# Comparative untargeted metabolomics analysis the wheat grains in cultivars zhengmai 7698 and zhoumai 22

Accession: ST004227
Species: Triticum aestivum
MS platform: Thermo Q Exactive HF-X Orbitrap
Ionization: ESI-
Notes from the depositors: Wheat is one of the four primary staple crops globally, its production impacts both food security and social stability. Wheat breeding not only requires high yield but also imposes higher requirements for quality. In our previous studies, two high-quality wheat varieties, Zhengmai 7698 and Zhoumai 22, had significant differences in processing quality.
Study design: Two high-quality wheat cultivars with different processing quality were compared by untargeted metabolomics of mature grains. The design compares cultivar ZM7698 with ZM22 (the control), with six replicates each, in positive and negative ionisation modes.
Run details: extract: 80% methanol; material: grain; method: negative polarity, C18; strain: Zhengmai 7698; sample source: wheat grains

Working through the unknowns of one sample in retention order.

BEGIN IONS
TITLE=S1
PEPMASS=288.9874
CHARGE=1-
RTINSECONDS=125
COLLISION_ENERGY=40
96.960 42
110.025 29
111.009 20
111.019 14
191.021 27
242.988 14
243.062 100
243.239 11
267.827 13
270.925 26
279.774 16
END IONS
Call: No confident formula. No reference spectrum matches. The spectrum may be mixed.

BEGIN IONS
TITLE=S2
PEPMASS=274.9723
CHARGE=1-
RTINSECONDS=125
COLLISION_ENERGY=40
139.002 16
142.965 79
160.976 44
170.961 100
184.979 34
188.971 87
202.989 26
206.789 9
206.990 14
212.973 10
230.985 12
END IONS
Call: Reads as inorganic or metal-containing ion.

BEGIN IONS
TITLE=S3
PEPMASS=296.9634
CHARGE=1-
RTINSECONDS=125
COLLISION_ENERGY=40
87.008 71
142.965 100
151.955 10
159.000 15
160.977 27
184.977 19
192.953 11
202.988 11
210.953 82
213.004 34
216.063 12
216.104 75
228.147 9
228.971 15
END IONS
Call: Reads as inorganic or metal-containing ion. The spectrum may be mixed.

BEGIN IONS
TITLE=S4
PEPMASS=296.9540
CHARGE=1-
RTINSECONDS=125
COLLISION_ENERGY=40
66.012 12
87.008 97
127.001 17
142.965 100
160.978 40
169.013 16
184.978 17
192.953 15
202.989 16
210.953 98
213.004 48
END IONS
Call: Reads as inorganic or metal-containing ion. The spectrum may be mixed.

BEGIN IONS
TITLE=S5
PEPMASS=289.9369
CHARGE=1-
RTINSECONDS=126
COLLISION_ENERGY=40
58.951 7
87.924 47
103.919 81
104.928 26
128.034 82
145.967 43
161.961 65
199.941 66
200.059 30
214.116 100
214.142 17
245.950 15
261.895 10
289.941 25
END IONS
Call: Reads as inorganic or metal-containing ion.

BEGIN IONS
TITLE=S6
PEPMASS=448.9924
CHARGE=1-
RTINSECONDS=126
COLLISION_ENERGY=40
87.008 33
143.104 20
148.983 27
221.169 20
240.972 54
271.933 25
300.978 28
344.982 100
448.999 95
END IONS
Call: Reads as inorganic or metal-containing ion.

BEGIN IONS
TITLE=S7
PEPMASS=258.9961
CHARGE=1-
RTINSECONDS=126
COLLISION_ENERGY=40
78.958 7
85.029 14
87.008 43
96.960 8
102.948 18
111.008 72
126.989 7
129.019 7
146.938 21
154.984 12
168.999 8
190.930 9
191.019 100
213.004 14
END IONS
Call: Tentative formulas, best first: C7H7N4O3S2- 0.53. Top candidate: [M-H]- of C7H8N4O3S2. Under C7H7N4O3S2-: peaks explained: 111.008 C5H3O3-, 87.008 C3H3O3-, 85.029 C4H5O2-. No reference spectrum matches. The spectrum may be mixed.

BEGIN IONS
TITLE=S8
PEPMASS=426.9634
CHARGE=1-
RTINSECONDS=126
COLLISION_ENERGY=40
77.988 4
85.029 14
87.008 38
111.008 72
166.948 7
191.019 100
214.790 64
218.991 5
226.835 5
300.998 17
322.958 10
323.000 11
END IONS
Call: No confident formula. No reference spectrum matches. The spectrum may be mixed.

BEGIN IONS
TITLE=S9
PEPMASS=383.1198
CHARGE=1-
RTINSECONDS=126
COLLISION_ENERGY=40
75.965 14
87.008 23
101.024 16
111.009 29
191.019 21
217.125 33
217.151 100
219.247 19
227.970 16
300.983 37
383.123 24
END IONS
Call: Best ion formula, uncertain: C14H23O12-. Another ion of the same compound would help confirm this. Much of the strong signal is not assigned to this ion.

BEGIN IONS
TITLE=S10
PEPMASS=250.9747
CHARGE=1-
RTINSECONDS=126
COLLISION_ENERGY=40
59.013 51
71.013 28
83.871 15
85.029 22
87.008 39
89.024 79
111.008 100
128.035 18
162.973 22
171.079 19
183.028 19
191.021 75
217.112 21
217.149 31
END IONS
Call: No confident formula. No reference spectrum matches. The spectrum may be mixed.

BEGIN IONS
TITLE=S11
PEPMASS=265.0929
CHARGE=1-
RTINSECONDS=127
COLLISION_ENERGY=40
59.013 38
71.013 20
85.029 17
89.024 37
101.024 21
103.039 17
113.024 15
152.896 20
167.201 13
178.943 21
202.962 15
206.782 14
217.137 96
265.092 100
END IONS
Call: Ion C10H17O8-, likely [M-H]- of C10H18O8; structure open.

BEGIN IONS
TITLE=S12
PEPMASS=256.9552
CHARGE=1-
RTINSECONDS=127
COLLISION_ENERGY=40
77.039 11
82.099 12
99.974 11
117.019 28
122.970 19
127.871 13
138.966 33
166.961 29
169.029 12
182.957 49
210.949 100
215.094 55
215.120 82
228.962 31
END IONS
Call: Reads as inorganic or metal-containing ion. This scan alone may not settle the call.

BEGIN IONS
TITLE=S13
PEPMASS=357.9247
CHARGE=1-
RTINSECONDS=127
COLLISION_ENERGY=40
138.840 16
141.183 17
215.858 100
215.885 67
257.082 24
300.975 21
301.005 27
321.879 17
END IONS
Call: Reads as inorganic or metal-containing ion. The spectrum may be mixed.

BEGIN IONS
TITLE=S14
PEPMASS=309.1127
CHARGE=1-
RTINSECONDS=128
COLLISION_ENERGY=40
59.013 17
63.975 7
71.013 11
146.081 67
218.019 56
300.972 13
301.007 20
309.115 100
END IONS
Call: No confident formula. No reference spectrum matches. The spectrum may be mixed.

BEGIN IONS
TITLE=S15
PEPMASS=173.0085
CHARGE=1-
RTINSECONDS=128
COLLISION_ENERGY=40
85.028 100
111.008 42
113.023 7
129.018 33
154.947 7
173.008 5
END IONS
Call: [M-H]- of C6H6O6, probably Aconitic acid, O=C(O)C=C(CC(=O)O)C(=O)O. Likely class: Carboxylic acids and derivatives.
Peak assignments: 85.028 C4H5O2-; 111.008 C5H3O3-; 129.018 C5H5O4-; 173.008 C6H5O6- precursor
Structure candidates for C6H6O6 [M-H]-, most likely first: Aconitic acid, O=C(O)C=C(CC(=O)O)C(=O)O, p=0.86; none of these, p=0.14

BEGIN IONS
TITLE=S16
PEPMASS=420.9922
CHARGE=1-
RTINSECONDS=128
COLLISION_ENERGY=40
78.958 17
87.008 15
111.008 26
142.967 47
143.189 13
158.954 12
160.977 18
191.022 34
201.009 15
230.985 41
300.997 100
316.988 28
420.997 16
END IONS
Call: No confident formula. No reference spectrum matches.

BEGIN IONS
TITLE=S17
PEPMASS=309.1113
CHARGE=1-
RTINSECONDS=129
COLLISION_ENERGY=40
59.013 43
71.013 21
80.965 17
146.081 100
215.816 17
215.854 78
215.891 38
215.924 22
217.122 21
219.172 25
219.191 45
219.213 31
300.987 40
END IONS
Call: No confident formula. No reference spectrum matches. The spectrum may be mixed.

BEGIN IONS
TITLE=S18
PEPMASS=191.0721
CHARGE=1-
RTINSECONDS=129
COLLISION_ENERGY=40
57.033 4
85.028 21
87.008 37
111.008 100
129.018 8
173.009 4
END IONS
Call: Tentative formulas, best first: C11H11O3- 0.54. Top candidate: [M-H]- of C11H12O3. Under C11H11O3-: peaks explained: 111.008 C5H3O3-, 87.008 C3H3O3-, 85.028 C4H5O2-, 57.033 C3H5O-. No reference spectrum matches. The spectrum may be mixed.

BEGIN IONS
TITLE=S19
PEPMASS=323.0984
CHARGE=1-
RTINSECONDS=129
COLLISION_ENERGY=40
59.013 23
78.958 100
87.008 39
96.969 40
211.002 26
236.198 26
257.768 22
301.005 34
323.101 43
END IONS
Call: Best ion formula, uncertain: C12H19O10-. This scan alone may not settle the call. Much of the strong signal is not assigned to this ion. The spectrum may be mixed.

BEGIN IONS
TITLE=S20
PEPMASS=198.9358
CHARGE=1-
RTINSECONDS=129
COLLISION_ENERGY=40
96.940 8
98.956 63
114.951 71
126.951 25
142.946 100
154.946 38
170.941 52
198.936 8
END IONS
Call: Reads as inorganic or metal-containing ion.

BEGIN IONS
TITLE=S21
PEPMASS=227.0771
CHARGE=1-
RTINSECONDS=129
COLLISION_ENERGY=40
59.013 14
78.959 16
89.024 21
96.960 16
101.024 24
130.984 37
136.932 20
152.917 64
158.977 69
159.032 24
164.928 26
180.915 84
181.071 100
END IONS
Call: Ion formula C7H15O8-; adduct and structure open. Another ion of the same compound would help confirm this. Much of the strong signal is not assigned to this ion. The spectrum may be mixed.

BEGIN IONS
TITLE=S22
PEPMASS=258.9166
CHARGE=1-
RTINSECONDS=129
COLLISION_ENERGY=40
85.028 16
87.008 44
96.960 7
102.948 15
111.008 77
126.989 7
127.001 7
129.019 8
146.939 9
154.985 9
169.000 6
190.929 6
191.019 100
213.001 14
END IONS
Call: No confident formula. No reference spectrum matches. The spectrum may be mixed.

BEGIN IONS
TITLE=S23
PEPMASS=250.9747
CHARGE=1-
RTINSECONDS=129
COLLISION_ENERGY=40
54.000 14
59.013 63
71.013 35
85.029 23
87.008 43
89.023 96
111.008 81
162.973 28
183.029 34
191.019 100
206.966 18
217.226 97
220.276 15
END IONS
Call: No confident formula. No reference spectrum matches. The spectrum may be mixed.

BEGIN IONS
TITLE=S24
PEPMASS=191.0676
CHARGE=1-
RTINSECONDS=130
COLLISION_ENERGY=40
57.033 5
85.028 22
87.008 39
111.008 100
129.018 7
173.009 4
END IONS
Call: Best ion formula, uncertain: C6H11N2O5-. The spectrum may be mixed.
Peak assignments: 57.033 C3H5O-; 85.028 C4H5O2-; 87.008 C3H3O3-; 111.008 C5H3O3-; 129.018 C5H5O4-

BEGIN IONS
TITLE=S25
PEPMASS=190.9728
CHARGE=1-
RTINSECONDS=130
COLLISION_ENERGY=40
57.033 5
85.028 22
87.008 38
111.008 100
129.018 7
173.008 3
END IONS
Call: No confident formula. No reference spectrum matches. The spectrum may be mixed.

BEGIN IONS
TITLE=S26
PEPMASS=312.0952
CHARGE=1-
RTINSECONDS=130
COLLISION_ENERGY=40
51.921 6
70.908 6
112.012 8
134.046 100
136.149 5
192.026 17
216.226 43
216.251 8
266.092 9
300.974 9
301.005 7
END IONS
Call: Best ion formula, uncertain: C11H14N5O6-. This scan alone may not settle the call.
Peak assignments: 134.046 C5H4N5-; 192.026 C4H6N3O6-

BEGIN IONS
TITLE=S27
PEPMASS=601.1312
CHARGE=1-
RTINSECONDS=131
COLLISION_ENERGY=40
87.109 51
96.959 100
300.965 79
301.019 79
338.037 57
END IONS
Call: Reads as inorganic or metal-containing ion. This scan alone may not settle the call.

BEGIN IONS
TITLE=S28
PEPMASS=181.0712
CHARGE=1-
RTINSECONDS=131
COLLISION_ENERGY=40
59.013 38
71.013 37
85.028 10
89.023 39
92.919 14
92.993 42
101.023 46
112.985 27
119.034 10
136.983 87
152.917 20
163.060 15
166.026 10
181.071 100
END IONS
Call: Ion formula C6H13O6-; adduct and structure open.

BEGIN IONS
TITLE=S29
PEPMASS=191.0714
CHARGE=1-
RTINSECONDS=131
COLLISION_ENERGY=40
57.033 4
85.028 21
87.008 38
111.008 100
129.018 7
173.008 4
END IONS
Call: Tentative formulas, best first: C11H11O3- 0.96. Top candidate: [M-H]- of C11H12O3. Under C11H11O3-: peaks explained: 111.008 C5H3O3-, 87.008 C3H3O3-, 85.028 C4H5O2-, 57.033 C3H5O-. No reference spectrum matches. The spectrum may be mixed.
